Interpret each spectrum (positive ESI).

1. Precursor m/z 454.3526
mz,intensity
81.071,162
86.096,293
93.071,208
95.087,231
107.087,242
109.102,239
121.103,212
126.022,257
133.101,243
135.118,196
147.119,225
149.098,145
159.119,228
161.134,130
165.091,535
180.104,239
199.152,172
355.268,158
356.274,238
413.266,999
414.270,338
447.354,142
Ion formula probably C26H48NO5+. A better scan would help confirm this. Some main peaks are unassigned, so the spectrum may be mixed. It comes off at 3.8 min.

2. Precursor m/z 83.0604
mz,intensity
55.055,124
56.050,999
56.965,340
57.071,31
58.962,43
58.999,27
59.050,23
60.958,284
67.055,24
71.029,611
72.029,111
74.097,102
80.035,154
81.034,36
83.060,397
Ion formula C4H7N2+; adduct and structure open. A better scan would help confirm this. Some main peaks are unassigned, so the spectrum may be mixed. It comes off at 3.8 min.

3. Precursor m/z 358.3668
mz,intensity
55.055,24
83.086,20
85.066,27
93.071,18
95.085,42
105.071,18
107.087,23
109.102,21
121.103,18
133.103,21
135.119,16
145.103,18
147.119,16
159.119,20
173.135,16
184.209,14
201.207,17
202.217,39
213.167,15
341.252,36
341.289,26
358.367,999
Ion formula probably C22H48NO2+. A better scan would help confirm this. It comes off at 3.8 min.

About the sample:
Sample origin: Mus musculus
Instrument: Q-Exactive
Study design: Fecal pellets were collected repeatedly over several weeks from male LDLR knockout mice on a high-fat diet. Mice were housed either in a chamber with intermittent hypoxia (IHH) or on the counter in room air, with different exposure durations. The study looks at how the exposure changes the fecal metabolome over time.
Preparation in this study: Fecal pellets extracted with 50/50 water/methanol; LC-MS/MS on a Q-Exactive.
Sample metadata: latitude and longitude as deposited: 32.84 N, 117.26 W; extract: 50/50 water/methanol; dose: 6 weeks; treatment: room air control; medium: high-fat diet; setting: On counter; cage: 7; genotype: LDLR knockout; material: feces; time: collection 5
Project: Mouse Fecal Metabolites
Tags: Mouse, Fecal, Feces
